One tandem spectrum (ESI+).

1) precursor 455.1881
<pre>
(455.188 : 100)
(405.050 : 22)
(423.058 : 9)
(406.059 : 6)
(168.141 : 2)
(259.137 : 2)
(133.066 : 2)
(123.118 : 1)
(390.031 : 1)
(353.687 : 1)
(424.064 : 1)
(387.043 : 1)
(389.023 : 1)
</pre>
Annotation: Tentative composition C20H32NaO10+. This ion alone may not settle the call. RT 3.7 min.

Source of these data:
Organism: Zea mays
MS platform: Q-Exactive
Health: infected
Method: Q-Exactive LC-MS/MS
Data set: 3D-Maize I
Tags: Maize, Metabolomics, LC-MS/MS
Accession: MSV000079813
